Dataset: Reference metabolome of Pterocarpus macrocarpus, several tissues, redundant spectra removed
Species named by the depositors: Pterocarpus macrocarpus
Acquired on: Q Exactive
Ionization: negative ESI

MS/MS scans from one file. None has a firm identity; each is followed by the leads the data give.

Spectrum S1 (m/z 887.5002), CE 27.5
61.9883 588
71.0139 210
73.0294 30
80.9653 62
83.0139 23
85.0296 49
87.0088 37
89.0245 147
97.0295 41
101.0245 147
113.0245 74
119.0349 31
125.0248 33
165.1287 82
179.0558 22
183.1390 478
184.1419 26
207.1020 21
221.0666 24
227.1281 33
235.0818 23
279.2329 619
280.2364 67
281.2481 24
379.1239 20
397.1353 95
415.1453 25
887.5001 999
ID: Low-mass fragments fit 165.1287 C11H17O-, 125.0248 C6H5O3-, 113.0245 C5H5O3-, 101.0245 C4H5O3-, 97.0295 C5H5O2-, 89.0245 C3H5O3-, 87.0088 C3H3O3-, 85.0296 C4H5O2-, 71.0139 C3H3O2-. Often a marker: 89.0245 (lactate); isomers are possible. No formula scored well. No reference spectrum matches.

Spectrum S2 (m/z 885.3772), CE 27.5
71.0138 286 [C3H3O2-]
73.0296 78 [C3H5O2-]
85.0295 117 [C4H5O2-]
87.0088 333 [C3H3O3-]
89.0244 276 [C3H5O3-]
99.0088 229 [C4H3O3-]
101.0245 132 [C4H5O3-]
112.9881 94 [C4HO4-]
113.0245 277 [C5H5O3-]
135.0453 69 [C8H7O2-]
149.0094 97 [C4H5O6-]
149.0455 217 [C5H9O5-]
161.0454 95 [C6H9O5-]
191.0562 83 [C7H11O6-]
205.1234 73 [C13H17O2-]
207.1025 133 [C12H15O3-]
223.1338 999 [C13H19O3-]
224.1378 62
233.0664 69 [C9H13O7-]
267.1236 319 [C14H19O5-]
293.0883 73 [C11H17O9-]
485.2410 95 [C24H37O10-]
503.2498 504 [C24H39O11-]
504.2518 69
545.2616 87 [C26H41O12-]
753.3702 633 [C38H57O15-]
754.3737 153
885.3763 180 [C42H61O20- precursor]
ID: Best ion formula, uncertain: C42H61O20-. Confidence 0.76.

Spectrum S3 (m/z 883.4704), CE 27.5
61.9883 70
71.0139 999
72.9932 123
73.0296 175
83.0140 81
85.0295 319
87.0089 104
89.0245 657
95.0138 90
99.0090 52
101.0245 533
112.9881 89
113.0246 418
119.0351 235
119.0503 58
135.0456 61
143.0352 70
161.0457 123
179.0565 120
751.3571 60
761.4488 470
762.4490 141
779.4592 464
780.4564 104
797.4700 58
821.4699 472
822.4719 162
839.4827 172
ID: Losses from the precursor: CO2 to 839.4827. Low-mass fragments fit 161.0457 C6H9O5-, 143.0352 C6H7O4-, 119.0503 C8H7O-, 119.0351 C4H7O4-, 113.0246 C5H5O3-, 101.0245 C4H5O3-, 99.0090 C4H3O3-, 95.0138 C5H3O2-, 89.0245 C3H5O3-, 87.0089 C3H3O3-, 85.0295 C4H5O2-, 83.0140 C4H3O2-, 73.0296 C3H5O2-, 72.9932 C2HO3-, 71.0139 C3H3O2-. Often a marker: 113.0246 (hexuronic acid or hexose fragment), 89.0245 (lactate); isomers are possible. No formula scored well. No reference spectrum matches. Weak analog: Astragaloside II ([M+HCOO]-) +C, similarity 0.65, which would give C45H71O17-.

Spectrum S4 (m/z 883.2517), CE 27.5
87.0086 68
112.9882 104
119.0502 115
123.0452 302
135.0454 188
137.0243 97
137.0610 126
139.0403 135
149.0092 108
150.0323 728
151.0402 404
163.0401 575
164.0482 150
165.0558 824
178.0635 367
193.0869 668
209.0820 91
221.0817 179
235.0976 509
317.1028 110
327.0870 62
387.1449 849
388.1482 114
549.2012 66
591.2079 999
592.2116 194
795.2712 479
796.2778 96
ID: Low-mass fragments fit 151.0402 C8H7O3-, 139.0403 C7H7O3-, 137.0243 C7H5O3-, 123.0452 C7H7O2-, 119.0502 C8H7O-, 87.0086 C3H3O3-. No formula scored well. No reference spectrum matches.

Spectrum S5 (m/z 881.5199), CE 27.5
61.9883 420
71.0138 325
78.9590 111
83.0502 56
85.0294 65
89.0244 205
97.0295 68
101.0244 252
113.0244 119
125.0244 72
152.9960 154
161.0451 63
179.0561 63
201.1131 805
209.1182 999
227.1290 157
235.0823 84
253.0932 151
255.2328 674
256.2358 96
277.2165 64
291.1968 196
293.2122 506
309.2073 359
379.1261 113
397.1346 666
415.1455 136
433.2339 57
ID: Low-mass fragments fit 125.0244 C6H5O3-, 113.0244 C5H5O3-, 101.0244 C4H5O3-, 97.0295 C5H5O2-, 89.0244 C3H5O3-, 85.0294 C4H5O2-, 83.0502 C5H7O-, 71.0138 C3H3O2-. Often a marker: 89.0244 (lactate); isomers are possible. No formula scored well. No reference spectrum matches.

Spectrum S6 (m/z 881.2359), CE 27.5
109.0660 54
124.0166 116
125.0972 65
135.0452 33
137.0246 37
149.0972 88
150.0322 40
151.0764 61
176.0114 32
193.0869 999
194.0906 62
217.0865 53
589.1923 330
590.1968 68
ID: Low-mass fragments fit 149.0972 C10H13O-, 125.0972 C8H13O-, 109.0660 C7H9O-. No formula scored well. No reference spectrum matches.

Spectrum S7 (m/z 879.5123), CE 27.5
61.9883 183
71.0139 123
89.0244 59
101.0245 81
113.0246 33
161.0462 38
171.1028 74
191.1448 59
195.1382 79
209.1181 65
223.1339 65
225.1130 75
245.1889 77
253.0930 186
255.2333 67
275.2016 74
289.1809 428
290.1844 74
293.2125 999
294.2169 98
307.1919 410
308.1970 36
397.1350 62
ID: Low-mass fragments fit 171.1028 C9H15O3-, 101.0245 C4H5O3-, 89.0244 C3H5O3-, 71.0139 C3H3O2-. No formula scored well. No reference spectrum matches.

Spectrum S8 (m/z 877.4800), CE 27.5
69.0345 49 [C4H5O-]
71.0138 140 [C3H3O2-]
72.9929 15
73.0295 20 [C3H5O2-]
83.0138 15
85.0296 35 [C4H5O2-]
87.0088 22 [C3H3O3-]
89.0245 80 [C3H5O3-]
97.0295 26 [C5H5O2-]
101.0245 86 [C4H5O3-]
113.0244 38 [C5H5O3-]
116.9286 57
119.0350 22 [C4H7O4-]
125.0244 22 [C6H5O3-]
125.0972 15
151.1127 26 [C10H15O-]
161.0972 26 [C11H13O-]
179.1072 53
197.1183 354 [C11H17O3-]
198.1212 17
221.0667 22 [C8H13O7-]
241.1087 20 [C12H17O5-]
255.2330 490 [C16H31O2-]
256.2365 50
397.1339 29
877.4799 999 [C43H73O18- precursor]
ID: Best ion formula, uncertain: C43H73O18-. Confidence 0.59.

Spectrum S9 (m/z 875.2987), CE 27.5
61.9884 85
71.0139 58 [C3H3O2-]
84.9931 73 [C3HO3-]
112.9881 999 [C4HO4-]
134.0375 102 [C8H6O2-•]
135.0451 77 [C8H7O2-]
137.0248 75 [C7H5O3-]
149.0096 53 [C4H5O6-]
150.0320 115 [C8H6O3-•]
151.0037 93
165.0557 92 [C9H9O3-]
166.0271 310 [C8H6O4-•]
178.0271 48
179.0349 42 [C9H7O4-]
181.0506 387 [C9H9O4-]
193.0506 129 [C10H9O4-]
195.0661 57 [C10H11O4-]
267.0673 44 [C16H11O4-]
279.0660 53
341.1018 61
353.1032 104 [C20H17O6-]
373.2589 58
387.1504 74
395.1160 45
402.1294 46
417.1554 383 [C22H25O8-]
627.2442 213
628.2524 44
ID: Best ion formula, uncertain: C42H51O20-. Confidence 0.81.

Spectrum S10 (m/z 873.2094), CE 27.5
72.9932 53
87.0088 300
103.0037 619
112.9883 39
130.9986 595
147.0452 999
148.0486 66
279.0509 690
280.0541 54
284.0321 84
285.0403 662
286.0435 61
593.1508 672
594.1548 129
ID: Low-mass fragments fit 103.0037 C3H3O4-, 87.0088 C3H3O3-, 72.9932 C2HO3-. No formula scored well. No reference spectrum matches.

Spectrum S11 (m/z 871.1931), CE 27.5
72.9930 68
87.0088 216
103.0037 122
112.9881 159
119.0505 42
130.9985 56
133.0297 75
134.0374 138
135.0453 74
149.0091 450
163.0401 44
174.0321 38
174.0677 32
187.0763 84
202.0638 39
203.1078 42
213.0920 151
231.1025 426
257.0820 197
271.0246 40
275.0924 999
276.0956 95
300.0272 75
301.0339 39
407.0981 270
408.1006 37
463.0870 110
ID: Low-mass fragments fit 103.0037 C3H3O4-, 87.0088 C3H3O3-, 72.9930 C2HO3-. No formula scored well. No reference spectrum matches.

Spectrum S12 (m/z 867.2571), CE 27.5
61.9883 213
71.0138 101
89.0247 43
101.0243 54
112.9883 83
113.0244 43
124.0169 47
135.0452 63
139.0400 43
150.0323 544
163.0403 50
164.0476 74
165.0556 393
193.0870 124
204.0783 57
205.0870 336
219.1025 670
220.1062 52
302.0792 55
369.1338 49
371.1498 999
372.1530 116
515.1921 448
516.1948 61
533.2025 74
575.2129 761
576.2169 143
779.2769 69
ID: Low-mass fragments fit 101.0243 C4H5O3-, 71.0138 C3H3O2-. No formula scored well. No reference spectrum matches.

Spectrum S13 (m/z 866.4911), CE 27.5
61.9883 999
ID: Best ion formula, uncertain: C45H72NO15-. Confidence 0.83.

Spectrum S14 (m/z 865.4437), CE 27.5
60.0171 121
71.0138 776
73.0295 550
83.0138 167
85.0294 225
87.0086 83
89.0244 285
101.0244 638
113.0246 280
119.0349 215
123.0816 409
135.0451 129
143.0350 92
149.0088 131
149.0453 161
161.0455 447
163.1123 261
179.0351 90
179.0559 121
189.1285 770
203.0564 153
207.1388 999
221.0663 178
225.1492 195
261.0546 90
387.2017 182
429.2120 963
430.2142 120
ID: Low-mass fragments fit 123.0816 C8H11O-, 113.0246 C5H5O3-, 101.0244 C4H5O3-, 89.0244 C3H5O3-, 87.0086 C3H3O3-, 85.0294 C4H5O2-, 83.0138 C4H3O2-, 73.0295 C3H5O2-, 71.0138 C3H3O2-. Often a marker: 113.0246 (hexuronic acid or hexose fragment), 89.0244 (lactate); isomers are possible. No formula scored well. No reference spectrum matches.

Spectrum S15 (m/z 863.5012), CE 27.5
71.0138 177 [C3H3O2-]
72.9930 23
73.0295 34 [C3H5O2-]
83.0139 21
85.0295 46 [C4H5O2-]
87.0088 37 [C3H3O3-]
89.0245 159 [C3H5O3-]
97.0296 27
101.0245 119 [C4H5O3-]
113.0247 64 [C5H5O3-]
119.0352 34 [C4H7O4-]
125.0245 38 [C6H5O3-]
161.0456 23
165.1285 65 [C11H17O-]
183.1391 467 [C11H19O2-]
184.1425 33
221.0668 22
227.1298 28 [C12H19O4-]
255.2330 683 [C16H31O2-]
256.2365 67
397.1353 114 [C15H25O12-]
863.5011 999 [C43H75O17- precursor]
ID: C43H75O17-; most likely C43H76O17 as [M-H]-. No structure assigned. Confidence 0.74.
